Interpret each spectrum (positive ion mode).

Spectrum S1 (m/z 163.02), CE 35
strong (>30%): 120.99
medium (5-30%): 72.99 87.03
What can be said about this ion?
Likely inorganic or metal-containing ion. A better scan would help confirm this. RT 29.6 min.

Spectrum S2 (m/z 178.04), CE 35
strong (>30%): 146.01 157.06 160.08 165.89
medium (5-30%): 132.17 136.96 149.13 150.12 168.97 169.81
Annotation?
Tentative composition C6H12NOS2+. Another ion of the same compound would help confirm this. RT 23.1 min.

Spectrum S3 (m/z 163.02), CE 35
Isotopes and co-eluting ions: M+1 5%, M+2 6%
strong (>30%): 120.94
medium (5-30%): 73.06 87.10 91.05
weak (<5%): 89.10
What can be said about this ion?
Likely inorganic or metal-containing ion. A better scan would help confirm this. RT 29.7 min.

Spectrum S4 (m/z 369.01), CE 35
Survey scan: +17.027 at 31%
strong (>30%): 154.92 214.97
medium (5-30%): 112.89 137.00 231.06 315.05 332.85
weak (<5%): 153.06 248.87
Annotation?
Likely inorganic or metal-containing ion. RT 25.9 min.

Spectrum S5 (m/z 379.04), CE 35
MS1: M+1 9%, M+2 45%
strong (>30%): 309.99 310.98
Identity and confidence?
Likely inorganic or metal-containing ion. A better scan would help confirm this. RT 16.8 min.

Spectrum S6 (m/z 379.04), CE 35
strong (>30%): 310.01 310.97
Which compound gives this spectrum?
Likely inorganic or metal-containing ion. A better scan would help confirm this. RT 16.8 min.

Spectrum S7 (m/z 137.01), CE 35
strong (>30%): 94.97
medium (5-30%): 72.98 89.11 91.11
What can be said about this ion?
Likely inorganic or metal-containing ion. RT 23.1 min.

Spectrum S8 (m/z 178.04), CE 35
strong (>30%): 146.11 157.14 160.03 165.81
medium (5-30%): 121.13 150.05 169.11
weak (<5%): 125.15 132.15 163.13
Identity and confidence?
Tentative composition C6H12NOS2+. Another ion of the same compound would help confirm this. RT 23.1 min.

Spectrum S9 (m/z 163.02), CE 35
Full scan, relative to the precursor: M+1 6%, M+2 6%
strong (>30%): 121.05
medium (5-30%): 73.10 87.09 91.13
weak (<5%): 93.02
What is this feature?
Likely inorganic or metal-containing ion. A better scan would help confirm this. RT 29.9 min.

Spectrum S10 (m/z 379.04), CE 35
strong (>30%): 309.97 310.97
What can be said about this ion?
Likely inorganic or metal-containing ion. A better scan would help confirm this. RT 16.7 min.

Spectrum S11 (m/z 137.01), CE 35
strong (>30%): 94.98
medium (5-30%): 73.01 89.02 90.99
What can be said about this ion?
Tentative composition C4H9OS2+. A better scan would help confirm this. RT 23.1 min.

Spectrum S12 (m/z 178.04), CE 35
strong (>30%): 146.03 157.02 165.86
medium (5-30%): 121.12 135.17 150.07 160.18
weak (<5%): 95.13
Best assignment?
Tentative composition C6H12NOS2+. Another ion of the same compound would help confirm this. RT 23.2 min.

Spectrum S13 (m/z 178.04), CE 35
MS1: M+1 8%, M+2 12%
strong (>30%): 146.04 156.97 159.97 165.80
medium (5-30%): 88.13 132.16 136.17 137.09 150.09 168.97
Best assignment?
Tentative composition C6H12NOS2+. Another ion of the same compound would help confirm this. RT 23.1 min.

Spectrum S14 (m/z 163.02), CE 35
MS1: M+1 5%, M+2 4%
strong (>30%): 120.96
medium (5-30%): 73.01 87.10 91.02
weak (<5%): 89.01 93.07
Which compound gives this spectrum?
Likely inorganic or metal-containing ion. A better scan would help confirm this. RT 30.0 min.

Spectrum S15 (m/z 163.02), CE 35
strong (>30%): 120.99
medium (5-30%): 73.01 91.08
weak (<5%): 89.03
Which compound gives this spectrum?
Likely inorganic or metal-containing ion. A better scan would help confirm this. RT 29.7 min.

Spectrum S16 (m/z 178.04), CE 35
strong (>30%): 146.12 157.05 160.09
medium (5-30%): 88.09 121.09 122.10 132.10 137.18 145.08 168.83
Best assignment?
Tentative composition C6H12NOS2+. Another ion of the same compound would help confirm this. RT 23.2 min.

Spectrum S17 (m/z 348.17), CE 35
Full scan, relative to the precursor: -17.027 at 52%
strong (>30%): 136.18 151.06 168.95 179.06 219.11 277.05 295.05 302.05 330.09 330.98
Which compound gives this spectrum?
Tentative composition C15H26NO8+. The call may need more than this one scan. RT 17.5 min.

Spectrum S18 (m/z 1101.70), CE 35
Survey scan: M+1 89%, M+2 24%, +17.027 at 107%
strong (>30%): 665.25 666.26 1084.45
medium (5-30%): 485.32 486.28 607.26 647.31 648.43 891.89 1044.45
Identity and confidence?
Tentatively Aureobasidin A, CCC(C)C1NC(=O)C2CCCN2C(=O)C(Cc2ccccc2)N(C)C(=O)C(Cc2ccccc2)NC(=O)C(C(C)C)N(C)C(=O)C(C(C)CC)OC(=O)C(C(C)(C)O)N(C)C(=O)C(CC(C)C)NC(=O)C(C(C)C)N(C)C1=O or a related isomer (C60H92N8O11, [M+H]+). RT 16.8 min.

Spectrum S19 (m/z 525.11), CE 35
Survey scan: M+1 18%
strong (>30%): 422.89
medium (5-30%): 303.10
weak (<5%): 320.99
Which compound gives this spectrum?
Likely inorganic or metal-containing ion. RT 26.3 min.

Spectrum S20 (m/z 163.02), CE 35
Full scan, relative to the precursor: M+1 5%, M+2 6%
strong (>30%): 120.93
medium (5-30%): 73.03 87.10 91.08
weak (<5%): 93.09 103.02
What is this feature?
Likely inorganic or metal-containing ion. A better scan would help confirm this. RT 29.7 min.

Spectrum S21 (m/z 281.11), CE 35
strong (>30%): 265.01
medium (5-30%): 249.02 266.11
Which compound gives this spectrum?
Tentative composition C17H17N2S+. A better scan would help confirm this. RT 26.1 min.

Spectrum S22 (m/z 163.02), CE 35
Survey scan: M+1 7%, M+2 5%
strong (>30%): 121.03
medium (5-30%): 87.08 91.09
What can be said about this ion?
Likely inorganic or metal-containing ion. A better scan would help confirm this. RT 29.9 min.

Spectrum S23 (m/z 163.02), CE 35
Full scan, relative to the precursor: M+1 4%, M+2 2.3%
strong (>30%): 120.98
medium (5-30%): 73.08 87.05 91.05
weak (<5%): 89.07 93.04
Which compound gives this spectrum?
Likely inorganic or metal-containing ion. A better scan would help confirm this. RT 30.0 min.

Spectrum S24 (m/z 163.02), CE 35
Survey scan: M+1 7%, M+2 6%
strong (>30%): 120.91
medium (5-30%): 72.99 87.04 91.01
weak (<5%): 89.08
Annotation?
Likely inorganic or metal-containing ion. A better scan would help confirm this. RT 29.8 min.

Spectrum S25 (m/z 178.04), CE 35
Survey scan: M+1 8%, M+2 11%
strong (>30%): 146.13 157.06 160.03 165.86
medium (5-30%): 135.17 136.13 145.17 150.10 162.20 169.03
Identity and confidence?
Tentative composition C6H12NOS2+. Another ion of the same compound would help confirm this. RT 23.2 min.

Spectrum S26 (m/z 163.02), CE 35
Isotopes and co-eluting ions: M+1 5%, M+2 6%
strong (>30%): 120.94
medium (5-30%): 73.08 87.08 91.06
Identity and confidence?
Likely inorganic or metal-containing ion. A better scan would help confirm this. RT 29.9 min.

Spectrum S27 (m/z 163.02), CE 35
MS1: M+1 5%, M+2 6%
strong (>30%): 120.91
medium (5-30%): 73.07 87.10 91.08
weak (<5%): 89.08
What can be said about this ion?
Likely inorganic or metal-containing ion. A better scan would help confirm this. RT 29.8 min.

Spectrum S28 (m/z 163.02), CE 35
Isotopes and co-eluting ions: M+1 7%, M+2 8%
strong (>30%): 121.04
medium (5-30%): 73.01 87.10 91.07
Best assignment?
Likely inorganic or metal-containing ion. A better scan would help confirm this. RT 29.7 min.

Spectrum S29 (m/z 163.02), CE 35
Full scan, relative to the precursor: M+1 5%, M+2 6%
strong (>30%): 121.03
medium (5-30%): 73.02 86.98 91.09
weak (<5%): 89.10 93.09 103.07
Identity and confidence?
Likely inorganic or metal-containing ion. A better scan would help confirm this. RT 29.9 min.

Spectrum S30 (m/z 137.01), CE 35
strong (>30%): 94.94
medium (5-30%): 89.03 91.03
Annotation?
Tentative composition C4H9OS2+. A better scan would help confirm this. RT 23.2 min.

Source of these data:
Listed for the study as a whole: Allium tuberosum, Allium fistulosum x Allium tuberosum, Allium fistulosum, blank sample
MS platform: LTQ-FT (Thermo Fisher Scientific)
Sample metadata: tissue: leaf; organism: Allium tuberosum; cultivar: Kinumidori
Project: Comaparaive metabolite analysis of three Allium species
